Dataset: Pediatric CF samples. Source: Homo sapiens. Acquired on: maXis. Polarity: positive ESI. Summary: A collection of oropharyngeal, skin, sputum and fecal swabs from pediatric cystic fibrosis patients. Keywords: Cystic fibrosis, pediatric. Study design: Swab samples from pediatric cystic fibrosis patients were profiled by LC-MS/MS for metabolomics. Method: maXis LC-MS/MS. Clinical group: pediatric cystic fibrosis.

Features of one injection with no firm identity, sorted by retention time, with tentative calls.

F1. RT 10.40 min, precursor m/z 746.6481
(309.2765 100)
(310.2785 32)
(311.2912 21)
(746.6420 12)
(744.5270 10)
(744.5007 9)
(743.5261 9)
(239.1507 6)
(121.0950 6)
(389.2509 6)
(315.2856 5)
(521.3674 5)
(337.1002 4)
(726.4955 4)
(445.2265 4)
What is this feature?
Tentative composition C43H88NO8+. Another ion of the same compound would help confirm this.
Peak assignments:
309.2765 C20H37O2+
389.2509 C20H37O7+
746.6420 C43H88NO8+ precursor

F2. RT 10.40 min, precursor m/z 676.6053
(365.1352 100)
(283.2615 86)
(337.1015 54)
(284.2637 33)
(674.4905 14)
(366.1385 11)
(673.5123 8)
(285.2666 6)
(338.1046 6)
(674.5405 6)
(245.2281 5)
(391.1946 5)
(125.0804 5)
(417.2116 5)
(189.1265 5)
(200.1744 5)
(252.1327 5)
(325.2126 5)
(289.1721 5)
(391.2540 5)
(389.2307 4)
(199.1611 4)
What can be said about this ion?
Tentative composition C39H82NO7+.

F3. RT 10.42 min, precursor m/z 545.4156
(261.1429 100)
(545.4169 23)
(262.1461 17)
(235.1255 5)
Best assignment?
Tentative composition C32H58NaO5+. A better scan would help confirm this. Much of the strong signal is not assigned to this ion.

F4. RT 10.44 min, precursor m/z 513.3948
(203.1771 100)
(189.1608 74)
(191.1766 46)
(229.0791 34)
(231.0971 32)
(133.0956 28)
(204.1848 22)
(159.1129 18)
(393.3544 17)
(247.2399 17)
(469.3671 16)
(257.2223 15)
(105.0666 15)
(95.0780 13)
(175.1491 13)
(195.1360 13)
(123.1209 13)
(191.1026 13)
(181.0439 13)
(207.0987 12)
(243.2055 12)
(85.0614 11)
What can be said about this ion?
Tentative composition C33H53O4+. A better scan would help confirm this. Much of the strong signal is not assigned to this ion.

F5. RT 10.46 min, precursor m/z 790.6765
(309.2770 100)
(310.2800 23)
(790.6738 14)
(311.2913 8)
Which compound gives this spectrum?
Tentative composition C45H92NO9+.
Ranked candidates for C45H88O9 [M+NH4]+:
CCCCCCCCC=CCCCCCCCC(=O)OCCOCCOCCOCCOCCOCCOCCOCCCCCCCCCCCCC (in silico) 0.13
other 0.87
Peak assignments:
309.2770 C20H37O2+
790.6738 C45H92NO9+ precursor

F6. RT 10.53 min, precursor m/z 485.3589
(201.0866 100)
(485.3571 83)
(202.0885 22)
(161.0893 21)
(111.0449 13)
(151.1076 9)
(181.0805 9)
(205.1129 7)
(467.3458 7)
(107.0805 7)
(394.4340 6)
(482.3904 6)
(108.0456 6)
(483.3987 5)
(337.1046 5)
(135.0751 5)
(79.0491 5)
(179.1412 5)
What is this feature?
Ion formula C29H50NaO4+; adduct and structure open. Another ion of the same compound would help confirm this. Much of the strong signal is not assigned to this ion.

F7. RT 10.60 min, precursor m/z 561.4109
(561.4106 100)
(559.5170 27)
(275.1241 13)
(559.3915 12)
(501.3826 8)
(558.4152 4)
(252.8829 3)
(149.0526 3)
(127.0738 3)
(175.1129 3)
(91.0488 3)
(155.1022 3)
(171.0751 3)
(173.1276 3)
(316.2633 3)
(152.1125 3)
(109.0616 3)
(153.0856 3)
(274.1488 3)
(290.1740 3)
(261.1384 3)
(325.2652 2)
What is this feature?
Tentative composition C34H57O6+. A better scan would help confirm this.

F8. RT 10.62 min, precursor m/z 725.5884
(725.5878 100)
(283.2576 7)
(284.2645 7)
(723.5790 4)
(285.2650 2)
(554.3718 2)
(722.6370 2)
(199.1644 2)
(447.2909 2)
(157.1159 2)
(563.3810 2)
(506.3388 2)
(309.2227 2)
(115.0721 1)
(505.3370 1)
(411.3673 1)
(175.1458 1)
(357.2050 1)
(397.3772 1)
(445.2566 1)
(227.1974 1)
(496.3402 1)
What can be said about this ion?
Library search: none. No confident formula.
